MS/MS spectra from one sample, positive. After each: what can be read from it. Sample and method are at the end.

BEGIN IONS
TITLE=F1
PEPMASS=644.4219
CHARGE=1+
131.0705 999 C6H11O3+
59.0494 680 C3H7O+
103.0756 166 C5H11O2+
117.0912 103 C6H13O2+
89.0599 38
115.0756 24
175.1331 24
57.0338 23
189.1125 20
133.0860 20
END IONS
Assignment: Ion C30H62NO13+, likely [M+NH4]+ of C30H58O13; structure open. RT 1087 s.

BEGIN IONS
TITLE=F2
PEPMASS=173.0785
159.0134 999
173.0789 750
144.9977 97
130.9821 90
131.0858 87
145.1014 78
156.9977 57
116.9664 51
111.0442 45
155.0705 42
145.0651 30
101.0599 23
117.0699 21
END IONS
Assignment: Ion formula probably C6H14NaO4+. This ion alone may not settle the call. RT 1087 s.

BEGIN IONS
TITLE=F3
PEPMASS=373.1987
373.1994 999 precursor
355.1894 85 C20H28NaO4+ (H2O lost)
341.1751 44
355.2270 41
147.1172 31 C11H15+
95.0859 28 C7H11+
341.2101 25
329.2103 24 C19H30NaO3+ (CO2 lost)
109.1014 21 C8H13+
337.2168 20
355.2643 20
327.2329 20
107.0858 19 C8H11+
121.1018 18 C9H13+
145.1017 17 C11H13+
93.0701 17 C7H9+
151.1121 17 C10H15O+
199.1484 17 C15H19+
327.1953 16 C19H28NaO3+ (CH2O2 lost)
135.1172 16 C10H15+
309.2214 15
171.1173 15 C13H15+
161.1331 15 C12H17+
313.2164 15
133.1016 14 C10H13+
309.1858 14
69.0698 13 C5H9+
62.9821 13
END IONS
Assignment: Ion formula probably C20H30NaO5+. RT 1086 s.

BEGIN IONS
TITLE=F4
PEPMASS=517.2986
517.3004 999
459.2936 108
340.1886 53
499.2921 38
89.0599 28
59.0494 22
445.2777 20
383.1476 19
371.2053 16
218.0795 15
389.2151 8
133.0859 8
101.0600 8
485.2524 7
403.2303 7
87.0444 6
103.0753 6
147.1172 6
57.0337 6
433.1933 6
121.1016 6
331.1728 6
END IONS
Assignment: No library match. No confident formula. By mass alone: 147.1172 C11H15+, 121.1016 C9H13+, 101.0600 C5H9O2+, 89.0599 C4H9O2+, 87.0444 C4H7O2+, 59.0494 C3H7O+, 57.0337 C3H5O+. Possible markers: 89.0599 (polyethylene glycol unit). RT 1090 s.

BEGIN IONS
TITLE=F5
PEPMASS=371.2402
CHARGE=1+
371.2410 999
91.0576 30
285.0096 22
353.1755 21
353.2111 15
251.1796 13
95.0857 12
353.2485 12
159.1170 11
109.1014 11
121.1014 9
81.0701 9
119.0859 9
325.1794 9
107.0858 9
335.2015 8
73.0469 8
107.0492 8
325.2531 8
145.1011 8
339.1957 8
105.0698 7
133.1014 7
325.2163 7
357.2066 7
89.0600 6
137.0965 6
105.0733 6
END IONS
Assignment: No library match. No confident formula. By mass alone: 159.1170 C12H15+, 145.1011 C11H13+, 137.0965 C9H13O+, 133.1014 C10H13+, 121.1014 C9H13+, 119.0859 C9H11+, 109.1014 C8H13+, 107.0858 C8H11+, 105.0698 C8H9+, 95.0857 C7H11+, 89.0600 C4H9O2+, 81.0701 C6H9+. Possible markers: 89.0600 (polyethylene glycol unit). RT 1085 s.

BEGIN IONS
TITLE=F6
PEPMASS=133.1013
133.1014 999 precursor
105.0701 566 C8H9+ (C2H4 lost)
119.0191 158
105.0035 135
91.0545 126 C7H7+ (C3H6 lost)
86.9930 74
131.0857 70
68.9823 44
101.0086 35
79.0544 31 C6H7+ (C4H6 lost)
118.0780 30
123.0141 27
104.9636 22
93.0698 21
55.0545 20
103.0544 18
90.9480 15
56.9425 15
95.0494 15
115.8556 12
95.8569 12
END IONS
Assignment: Composition C10H13+; not identified further. Likely class: Benzene and substituted derivatives. This scan alone may not settle the call. RT 1093 s.

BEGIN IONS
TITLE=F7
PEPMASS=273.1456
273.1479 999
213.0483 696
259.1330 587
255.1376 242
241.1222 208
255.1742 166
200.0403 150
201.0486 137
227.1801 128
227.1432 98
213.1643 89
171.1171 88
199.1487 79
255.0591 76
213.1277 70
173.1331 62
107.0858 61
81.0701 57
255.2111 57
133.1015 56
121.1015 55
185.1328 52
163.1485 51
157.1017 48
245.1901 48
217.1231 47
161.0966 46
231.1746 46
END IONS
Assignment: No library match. No confident formula. By mass alone: 173.1331 C13H17+, 163.1485 C12H19+, 133.1015 C10H13+, 121.1015 C9H13+, 107.0858 C8H11+, 81.0701 C6H9+. RT 1083 s.

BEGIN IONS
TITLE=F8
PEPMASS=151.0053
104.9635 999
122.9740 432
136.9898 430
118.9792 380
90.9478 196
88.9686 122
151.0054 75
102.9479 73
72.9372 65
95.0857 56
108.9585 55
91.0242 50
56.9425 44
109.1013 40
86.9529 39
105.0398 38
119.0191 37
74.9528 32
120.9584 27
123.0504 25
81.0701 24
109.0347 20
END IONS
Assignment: Reads as inorganic or metal-containing ion. RT 1090 s.

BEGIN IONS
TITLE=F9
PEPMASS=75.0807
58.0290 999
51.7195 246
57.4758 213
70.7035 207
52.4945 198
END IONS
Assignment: Composition C4H11O+; not identified further. This scan alone may not settle the call. RT 1087 s.

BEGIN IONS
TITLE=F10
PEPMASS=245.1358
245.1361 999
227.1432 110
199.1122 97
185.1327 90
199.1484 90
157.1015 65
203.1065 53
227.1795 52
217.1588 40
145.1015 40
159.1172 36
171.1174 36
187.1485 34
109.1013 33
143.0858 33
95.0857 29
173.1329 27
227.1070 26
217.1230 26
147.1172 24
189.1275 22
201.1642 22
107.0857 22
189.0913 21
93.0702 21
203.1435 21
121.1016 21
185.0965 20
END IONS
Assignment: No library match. No confident formula. By mass alone: 173.1329 C13H17+, 171.1174 C13H15+, 159.1172 C12H15+, 157.1015 C12H13+, 147.1172 C11H15+, 145.1015 C11H13+, 143.0858 C11H11+, 121.1016 C9H13+, 109.1013 C8H13+, 107.0857 C8H11+, 95.0857 C7H11+, 93.0702 C7H9+. RT 1083 s.

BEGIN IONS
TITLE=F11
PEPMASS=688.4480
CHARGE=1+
131.0705 999 C6H11O3+
59.0494 790 C3H7O+
103.0755 175 C5H11O2+
117.0548 115 C5H9O3+
117.0911 97 C6H13O2+
89.0598 55 C4H9O2+
57.0338 27
175.1329 23
133.0860 22
END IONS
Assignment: Ion C32H66NO14+, likely [M+NH4]+ of C32H62O14; structure open. Likely class: Carboxylic acids and derivatives. RT 1095 s.

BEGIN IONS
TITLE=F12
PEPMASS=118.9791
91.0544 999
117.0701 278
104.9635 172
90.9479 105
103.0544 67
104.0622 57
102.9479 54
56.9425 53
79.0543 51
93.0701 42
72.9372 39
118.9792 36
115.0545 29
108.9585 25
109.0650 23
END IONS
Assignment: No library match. No confident formula. Losses from the precursor: C2H4 to 90.9479. RT 1084 s.

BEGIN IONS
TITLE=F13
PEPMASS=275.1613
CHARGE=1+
275.1624 999 precursor
257.1534 83
215.1431 54 C15H19O+ (H5NaO2 lost)
257.1897 54
229.1589 51
215.1799 50
95.0857 49 C7H11+
229.1953 42
261.1494 41
187.1483 36 C14H19+ (CH5NaO3 lost)
138.9947 34
109.1014 33 C8H13+
159.1172 32 C12H15+
173.1329 30 C13H17+
81.0701 30 C6H9+
133.1016 29 C10H13+
121.1015 29 C9H13+
215.0439 29
145.1015 28 C11H13+
119.0858 27 C9H11+
135.1171 27 C10H15+
243.1382 27
107.0858 26 C8H11+
105.0701 25 C8H9+
147.1170 24 C11H15+
161.1328 23 C12H17+
173.0963 22 C12H13O+
215.1071 22
END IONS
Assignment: Composition C15H24NaO3+; not identified further. This ion alone may not settle the call. RT 1085 s.

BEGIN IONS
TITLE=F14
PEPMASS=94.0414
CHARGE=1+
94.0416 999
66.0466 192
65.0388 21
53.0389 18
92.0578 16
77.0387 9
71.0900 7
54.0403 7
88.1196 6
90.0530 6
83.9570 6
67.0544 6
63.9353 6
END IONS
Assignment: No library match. No confident formula. Losses from the precursor: CO to 66.0466. By mass alone: 65.0388 C5H5+, 53.0389 C4H5+. RT 1084 s.

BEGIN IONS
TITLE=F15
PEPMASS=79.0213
79.0213 999 precursor
63.9979 630
61.0108 214 C2H5S+ (H2O lost)
62.0187 55
62.9901 21
END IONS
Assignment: Best structure, with high confidence: Dimethyl sulfoxide, C[S+](C)[O-] (C2H6OS, [M+H]+). RT 1091 s.
Ranked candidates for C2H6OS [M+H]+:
- 0.90 Dimethyl sulfoxide, C[S+](C)[O-]
- 0.10 not listed

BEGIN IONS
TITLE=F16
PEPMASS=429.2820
429.2840 999 precursor
369.2038 47
387.2360 42 C18H36NaO7+ (C3H6 lost)
207.0919 31
357.2249 15 C17H34NaO6+ (C4H8O lost)
351.1948 15
411.2160 14
81.0700 11 C6H9+
411.2528 10
95.0858 10 C7H11+
109.1014 10 C8H13+
385.2351 8
119.0857 7 C9H11+
69.0701 6 C5H9+
147.1171 6 C11H15+
195.1497 6
161.0967 6 C11H13O+
107.0856 6 C8H11+
133.1017 5 C10H13+
121.1017 5 C9H13+
187.1487 5 C14H19+
163.1122 5 C11H15O+
END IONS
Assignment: Composition C21H42NaO7+; not identified further. Likely class: Organooxygen compounds. This ion alone may not settle the call. RT 1085 s.

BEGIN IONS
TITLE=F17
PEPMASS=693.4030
693.4021 999 precursor
621.3832 551
635.3990 73
563.3807 28 C29H55O10+
89.0598 20
59.0495 14
389.2154 11
END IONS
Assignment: Ion formula probably C32H62NaO14+. RT 1094 s.
Ranked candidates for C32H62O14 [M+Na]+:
- 0.39 CCCCCCCCC(=O)OCCOCCOCCOCCOCCOCCOCCOCCOCCOCCOCCC(=O)O
- 0.04 CCCCCCCCCC(=O)OCCOCCOCCOCCOCCOCCOCCOCCOCCOCCOCC(=O)O
- 0.57 not listed

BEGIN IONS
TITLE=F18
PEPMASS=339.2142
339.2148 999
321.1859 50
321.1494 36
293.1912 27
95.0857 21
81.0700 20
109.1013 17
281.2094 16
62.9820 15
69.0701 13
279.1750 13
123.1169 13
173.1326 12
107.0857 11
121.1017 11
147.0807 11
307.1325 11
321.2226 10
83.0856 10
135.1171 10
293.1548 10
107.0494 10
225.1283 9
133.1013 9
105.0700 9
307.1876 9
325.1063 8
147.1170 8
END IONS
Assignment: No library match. No confident formula. Losses from the precursor: CH4O to 307.1876. By mass alone: 173.1326 C13H17+, 147.1170 C11H15+, 135.1171 C10H15+, 133.1013 C10H13+, 123.1169 C9H15+, 121.1017 C9H13+, 109.1013 C8H13+, 107.0857 C8H11+, 107.0494 C7H7O+, 105.0700 C8H9+, 95.0857 C7H11+, 83.0856 C6H11+, 81.0700 C6H9+, 69.0701 C5H9+. RT 1086 s.

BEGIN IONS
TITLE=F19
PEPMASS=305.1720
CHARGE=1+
305.1730 999 precursor
287.2010 43
287.1624 33 C16H24NaO3+ (H2O lost)
95.0857 29 C7H11+
273.1467 27 C15H22NaO3+ (CH4O lost)
167.1072 23 C10H15O2+
121.1016 22 C9H13+
109.1015 21 C8H13+
107.0858 21 C8H11+
241.1586 20
119.0859 19 C9H11+
245.1908 18
69.0701 17 C5H9+
259.2060 16
93.0702 16 C7H9+
133.1016 16 C10H13+
245.1539 16 C16H21O2+ (H5NaO2 lost)
269.1905 15
135.1171 15 C10H15+
81.0700 15 C6H9+
161.1331 15 C12H17+
259.1699 15
147.1172 15 C11H15+
145.1013 14 C11H13+
163.1487 14 C12H19+
105.0702 14 C8H9+
241.1959 13
159.1172 13 C12H15+
END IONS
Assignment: Ion formula probably C16H26NaO4+. RT 1087 s.

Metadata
Acquired on: Q Exactive HF
Setting: river, Luxembourg monitoring
Extract: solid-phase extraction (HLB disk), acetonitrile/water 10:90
Material: river surface water
Method: LC-HRMS Q Exactive HF, positive mode
Study: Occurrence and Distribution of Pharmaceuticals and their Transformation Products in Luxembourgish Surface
